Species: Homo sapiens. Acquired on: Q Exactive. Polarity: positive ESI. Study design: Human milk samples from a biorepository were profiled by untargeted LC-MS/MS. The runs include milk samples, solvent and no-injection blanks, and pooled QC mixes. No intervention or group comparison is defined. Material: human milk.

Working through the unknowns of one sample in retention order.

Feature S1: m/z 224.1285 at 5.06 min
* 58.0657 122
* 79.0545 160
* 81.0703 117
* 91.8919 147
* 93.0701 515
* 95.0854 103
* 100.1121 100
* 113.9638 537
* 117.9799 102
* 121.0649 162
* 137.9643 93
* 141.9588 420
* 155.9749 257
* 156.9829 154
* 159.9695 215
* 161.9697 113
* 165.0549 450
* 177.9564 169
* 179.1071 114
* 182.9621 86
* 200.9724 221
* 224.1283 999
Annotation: The ion is C12H18NO3+. A better scan would help confirm this.

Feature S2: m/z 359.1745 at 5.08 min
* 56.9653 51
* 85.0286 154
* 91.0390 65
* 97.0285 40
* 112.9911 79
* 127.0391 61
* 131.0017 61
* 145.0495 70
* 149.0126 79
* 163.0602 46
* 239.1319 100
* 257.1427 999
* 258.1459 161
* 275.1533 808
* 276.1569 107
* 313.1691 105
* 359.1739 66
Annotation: Losses from the precursor: CH2O2 to 313.1691. Low-mass fragments fit 145.0495 C6H9O4+, 127.0391 C6H7O3+, 91.0390 C3H7O3+, 85.0286 C4H5O2+. Tentative formulas, best first: C14H33O6P2+, score 0.12. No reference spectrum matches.

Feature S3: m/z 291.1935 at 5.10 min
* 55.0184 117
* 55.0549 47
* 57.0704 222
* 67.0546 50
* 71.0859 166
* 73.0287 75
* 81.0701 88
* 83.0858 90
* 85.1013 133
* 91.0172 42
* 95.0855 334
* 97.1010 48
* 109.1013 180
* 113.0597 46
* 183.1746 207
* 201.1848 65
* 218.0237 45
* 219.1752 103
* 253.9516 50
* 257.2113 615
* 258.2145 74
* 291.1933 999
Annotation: C16H28NaO3+; most likely C16H28O3 as [M+Na]+. No structure assigned. This ion alone may not settle the call. (p = 0.86).
Peak assignments: 55.0184 C3H3O+ | 55.0549 C4H7+ | 57.0704 C4H9+ | 67.0546 C5H7+ | 71.0859 C5H11+ | 73.0287 C3H5O2+ | 81.0701 C6H9+ | 83.0858 C6H11+ | 85.1013 C6H13+ | 95.0855 C7H11+ | 97.1010 C7H13+ | 109.1013 C8H13+ | 113.0597 C6H9O2+ | 183.1746 C12H23O+ | 201.1848 C12H25O2+ (C4H3NaO lost) | 219.1752 C15H23O+ (CH5NaO2 lost) | 291.1933 C16H28NaO3+ precursor

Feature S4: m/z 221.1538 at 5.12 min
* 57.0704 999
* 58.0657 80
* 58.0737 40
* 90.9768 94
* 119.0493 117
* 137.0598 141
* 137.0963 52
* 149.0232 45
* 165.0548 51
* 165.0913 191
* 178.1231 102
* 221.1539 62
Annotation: [M+H]+ of C14H20O2, probably 2,6-Di-tert-butyl-1,4-benzoquinone, CC(C)(C)C1=CC(=O)C=C(C(C)(C)C)C1=O. Likely class: Prenol lipids. (p = 0.77).
Ranked candidates for C14H20O2 [M+H]+: 2,6-Di-tert-butyl-1,4-benzoquinone, CC(C)(C)C1=CC(=O)C=C(C(C)(C)C)C1=O, p=0.77 | CC(C)(C)C1=CC(=O)C(C(C)(C)C)=CC1=O, p=0.08 | none of these, p=0.15
Peak assignments: 57.0704 C4H9+ | 119.0493 C8H7O+ | 137.0598 C8H9O2+ (C6H12 lost) | 137.0963 C9H13O+ (C5H8O lost) | 165.0913 C10H13O2+ (C4H8 lost) | 221.1539 C14H21O2+ precursor

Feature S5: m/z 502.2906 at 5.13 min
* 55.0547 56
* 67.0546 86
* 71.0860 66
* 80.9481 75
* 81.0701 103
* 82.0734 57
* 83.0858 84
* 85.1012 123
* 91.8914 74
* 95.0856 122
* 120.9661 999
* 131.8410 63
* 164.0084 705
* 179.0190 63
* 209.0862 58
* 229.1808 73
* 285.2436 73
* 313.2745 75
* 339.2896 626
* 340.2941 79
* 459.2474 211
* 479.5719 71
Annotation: The ion is C23H46NNaO7P+. Likely class: Glycerophospholipids. (p = 1.00).
Peak assignments: 55.0547 C4H7+ | 67.0546 C5H7+ | 71.0860 C5H11+ | 81.0701 C6H9+ | 83.0858 C6H11+ | 85.1012 C6H13+ | 95.0856 C7H11+ | 164.0084 C2H8NNaO4P+ | 229.1808 C13H25O3+ | 285.2436 C17H33O3+ | 313.2745 C19H37O3+ | 339.2896 C21H39O3+ | 459.2474 C21H41NaO7P+ (C2H5N lost)

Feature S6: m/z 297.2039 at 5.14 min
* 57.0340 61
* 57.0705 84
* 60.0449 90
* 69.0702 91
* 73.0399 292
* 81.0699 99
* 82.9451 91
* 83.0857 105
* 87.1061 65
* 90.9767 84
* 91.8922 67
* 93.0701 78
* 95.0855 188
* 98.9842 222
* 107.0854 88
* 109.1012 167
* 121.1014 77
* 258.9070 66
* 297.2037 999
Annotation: Best ion formula, uncertain: C15H30NaO4+. A better scan would help confirm this. (p = 0.74).
Peak assignments: 57.0340 C3H5O+ | 57.0705 C4H9+ | 69.0702 C5H9+ | 81.0699 C6H9+ | 83.0857 C6H11+ | 93.0701 C7H9+ | 95.0855 C7H11+ | 107.0854 C8H11+ | 109.1012 C8H13+ | 121.1014 C9H13+ | 297.2037 C15H30NaO4+ precursor

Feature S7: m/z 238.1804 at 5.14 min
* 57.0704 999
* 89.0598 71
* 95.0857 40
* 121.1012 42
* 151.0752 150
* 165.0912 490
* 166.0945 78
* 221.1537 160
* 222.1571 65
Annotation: Tentatively 2,6-Di-tert-butyl-1,4-benzoquinone, CC(C)(C)C1=CC(=O)C=C(C(C)(C)C)C1=O (C14H20O2, [M+NH4]+). (p = 0.61).
Ranked candidates for C14H20O2 [M+NH4]+: 2,6-Di-tert-butyl-1,4-benzoquinone, CC(C)(C)C1=CC(=O)C=C(C(C)(C)C)C1=O, p=0.61 | CC(C)(C)C1=CC(=O)C(C(C)(C)C)=CC1=O, p=0.12 | none of these, p=0.27
Peak assignments: 57.0704 C4H9+ | 95.0857 C7H11+ | 121.1012 C9H13+ | 151.0752 C9H11O2+ (C5H13N lost) | 165.0912 C10H13O2+ (C4H11N lost) | 221.1537 C14H21O2+ (NH3 lost)

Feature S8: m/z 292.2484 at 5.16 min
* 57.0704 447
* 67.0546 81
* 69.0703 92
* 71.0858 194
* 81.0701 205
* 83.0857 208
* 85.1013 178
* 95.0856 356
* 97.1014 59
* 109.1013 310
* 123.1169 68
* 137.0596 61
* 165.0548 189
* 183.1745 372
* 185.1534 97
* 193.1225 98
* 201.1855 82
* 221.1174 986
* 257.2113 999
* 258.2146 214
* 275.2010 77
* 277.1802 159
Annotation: Likely the lipid MG 12:0 (C15H30O4, [M+NH4]+). (p = 0.77).
Peak assignments: 57.0704 C4H9+ | 67.0546 C5H7+ | 69.0703 C5H9+ | 71.0858 C5H11+ | 81.0701 C6H9+ | 83.0857 C6H11+ | 85.1013 C6H13+ | 95.0856 C7H11+ | 97.1014 C7H13+ | 109.1013 C8H13+ | 123.1169 C9H15+ | 183.1745 C12H23O+ | 201.1855 C12H25O2+ (C3H9NO2 lost) | 257.2113 C15H29O3+ (H2O + NH3 lost)

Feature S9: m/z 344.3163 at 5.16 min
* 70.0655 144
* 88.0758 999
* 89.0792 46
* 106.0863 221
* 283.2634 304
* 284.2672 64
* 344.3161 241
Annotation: [M+H]+ of C20H41NO3; a weak lead is N,N-bis(2-hydroxyethyl)hexadecanamide, CCCCCCCCCCCCCCCC(=O)N(CCO)CCO or something close to it. Likely class: Fatty Acyls. (p = 0.66).
Ranked candidates for C20H41NO3 [M+H]+: N,N-bis(2-hydroxyethyl)hexadecanamide, CCCCCCCCCCCCCCCC(=O)N(CCO)CCO, p=0.66 | 2-(2-hydroxyethylamino)ethyl hexadecanoate, CCCCCCCCCCCCCCCC(=O)OCCNCCO (in silico), p=0.04 | none of these, p=0.30
Peak assignments: 70.0655 C4H8N+ | 88.0758 C4H10NO+ | 106.0863 C4H12NO2+ | 283.2634 C18H35O2+ (C2H7NO lost) | 344.3161 C20H42NO3+ precursor

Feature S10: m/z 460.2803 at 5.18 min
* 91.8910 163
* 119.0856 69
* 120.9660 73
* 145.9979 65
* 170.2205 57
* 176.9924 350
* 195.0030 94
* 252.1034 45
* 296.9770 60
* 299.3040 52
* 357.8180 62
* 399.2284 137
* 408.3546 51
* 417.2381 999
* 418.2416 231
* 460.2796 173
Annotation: A weak lead: LPE O-16:1, C21H44NO6P, [M+Na]+. (p = 0.53).
Peak assignments: 119.0856 C9H11+ | 145.9979 C2H6NNaO3P+ | 176.9924 C3H7NaO5P+ | 195.0030 C3H9NaO6P+ | 399.2284 C19H37NaO5P+ (C2H7NO lost) | 417.2381 C19H39NaO6P+ (C2H5N lost) | 460.2796 C21H44NNaO6P+ precursor

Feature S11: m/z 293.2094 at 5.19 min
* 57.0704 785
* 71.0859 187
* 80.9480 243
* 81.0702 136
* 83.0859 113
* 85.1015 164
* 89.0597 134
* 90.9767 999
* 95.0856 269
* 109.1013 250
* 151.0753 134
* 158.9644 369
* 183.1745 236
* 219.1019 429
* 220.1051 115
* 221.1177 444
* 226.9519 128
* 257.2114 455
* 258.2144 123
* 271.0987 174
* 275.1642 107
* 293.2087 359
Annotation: Low-mass fragments fit 109.1013 C8H13+, 95.0856 C7H11+, 89.0597 C4H9O2+, 85.1015 C6H13+, 83.0859 C6H11+, 81.0702 C6H9+, 71.0859 C5H11+, 57.0704 C4H9+. No formula scored well. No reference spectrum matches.

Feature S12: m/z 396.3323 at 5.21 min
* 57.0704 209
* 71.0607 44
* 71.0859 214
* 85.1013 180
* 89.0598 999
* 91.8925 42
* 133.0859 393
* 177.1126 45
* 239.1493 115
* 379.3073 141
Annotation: [M+NH4]+ of C20H42O6; a weak lead is 2-[2-[2-[2-(2-decoxyethoxy)ethoxy]ethoxy]ethoxy]ethanol, CCCCCCCCCCOCCOCCOCCOCCOCCO or something close to it. Likely class: Organooxygen compounds. (p = 0.51).
Ranked candidates for C20H42O6 [M+NH4]+: 2-[2-[2-[2-(2-decoxyethoxy)ethoxy]ethoxy]ethoxy]ethanol, CCCCCCCCCCOCCOCCOCCOCCOCCO, p=0.51 | CCCCC(C)CCCCOCCOCCOCCOCCOCCO, p=0.06 | CCCCCCC(C)CCOCCOCCOCCOCCOCCO, p=0.05 | CC(C)CCCCCCCOCCOCCOCCOCCOCCO, p=0.04 | CCCCCC(C)CCCOCCOCCOCCOCCOCCO, p=0.04 | none of these, p=0.30
Peak assignments: 57.0704 C4H9+ | 71.0859 C5H11+ | 85.1013 C6H13+ | 89.0598 C4H9O2+ | 133.0859 C6H13O3+ | 177.1126 C8H17O4+ | 239.1493 C10H23O6+

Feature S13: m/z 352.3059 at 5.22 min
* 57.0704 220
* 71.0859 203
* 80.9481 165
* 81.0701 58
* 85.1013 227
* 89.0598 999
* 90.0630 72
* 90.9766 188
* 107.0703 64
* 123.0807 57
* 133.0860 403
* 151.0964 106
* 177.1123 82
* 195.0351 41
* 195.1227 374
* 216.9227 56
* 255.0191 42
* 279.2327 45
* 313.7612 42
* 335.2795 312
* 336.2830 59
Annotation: [M+NH4]+ of C18H38O5; a weak lead is 2-[2-[2-(2-decoxyethoxy)ethoxy]ethoxy]ethanol, CCCCCCCCCCOCCOCCOCCOCCO or something close to it. Likely class: Organooxygen compounds. (p = 0.61).
Ranked candidates for C18H38O5 [M+NH4]+: 2-[2-[2-(2-decoxyethoxy)ethoxy]ethoxy]ethanol, CCCCCCCCCCOCCOCCOCCOCCO, p=0.61 | 2-[2-[2-[2-(8-methylnonoxy)ethoxy]ethoxy]ethoxy]ethanol, CC(C)CCCCCCCOCCOCCOCCOCCO, p=0.07 | none of these, p=0.32
Peak assignments: 57.0704 C4H9+ | 71.0859 C5H11+ | 81.0701 C6H9+ | 85.1013 C6H13+ | 107.0703 C4H11O3+ | 123.0807 C8H11O+ | 151.0964 C6H15O4+ | 195.1227 C8H19O5+ | 335.2795 C18H39O5+ (NH3 lost)

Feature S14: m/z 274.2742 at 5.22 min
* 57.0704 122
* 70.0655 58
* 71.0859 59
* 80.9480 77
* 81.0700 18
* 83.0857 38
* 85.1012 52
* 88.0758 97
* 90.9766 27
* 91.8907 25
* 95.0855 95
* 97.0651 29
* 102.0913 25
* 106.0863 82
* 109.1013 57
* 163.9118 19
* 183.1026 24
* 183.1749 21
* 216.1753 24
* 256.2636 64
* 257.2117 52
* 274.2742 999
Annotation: C16H36NO2+; most likely C16H35NO2 as [M+H]+. No structure assigned. (p = 0.88).
Ranked candidates: Lauryldiethanolamine, CCCCCCCCCCCCN(CCO)CCO as [M+H]+, p=0.33 | Palmitic acid, CCCCCCCCCCCCCCCC(=O)O as [M+NH4]+, p=0.13 | Methyl pentadecanoate, CCCCCCCCCCCCCCC(=O)OC as [M+NH4]+, p=0.04 | none of these, p=0.50
Peak assignments: 57.0704 C4H9+ | 70.0655 C4H8N+ | 71.0859 C5H11+ | 81.0700 C6H9+ | 83.0857 C6H11+ | 85.1012 C6H13+ | 88.0758 C4H10NO+ | 95.0855 C7H11+ | 97.0651 C6H9O+ | 102.0913 C5H12NO+ | 106.0863 C4H12NO2+ | 109.1013 C8H13+ | 256.2636 C16H34NO+ (H2O lost) | 274.2742 C16H36NO2+ precursor

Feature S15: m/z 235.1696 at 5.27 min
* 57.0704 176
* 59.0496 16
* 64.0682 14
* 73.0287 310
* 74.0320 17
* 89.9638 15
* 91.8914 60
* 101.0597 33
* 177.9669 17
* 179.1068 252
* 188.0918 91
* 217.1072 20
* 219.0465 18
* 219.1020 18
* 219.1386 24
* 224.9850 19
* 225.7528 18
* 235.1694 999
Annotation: C15H23O2+; most likely C15H22O2 as [M+H]+. No structure assigned. (p = 0.74).
Ranked candidates for C15H22O2 [M+H]+: 3,5-Ditert-butyl-4-hydroxybenzaldehyde, CC(C)(C)c1cc(C=O)cc(C(C)(C)C)c1O, p=0.27 | 3,5-Di-tert-butylsalicylaldehyde, CC(C)(C)c1cc(C=O)c(O)c(C(C)(C)C)c1, p=0.19 | 3,5-Di-tert-butylbenzoic acid, CC(C)(C)c1cc(C(=O)O)cc(C(C)(C)C)c1, p=0.03 | none of these, p=0.51
Peak assignments: 57.0704 C4H9+ | 59.0496 C3H7O+ | 73.0287 C3H5O2+ | 101.0597 C5H9O2+ | 179.1068 C11H15O2+ (C4H8 lost) | 219.1386 C14H19O2+ (CH4 lost) | 235.1694 C15H23O2+ precursor
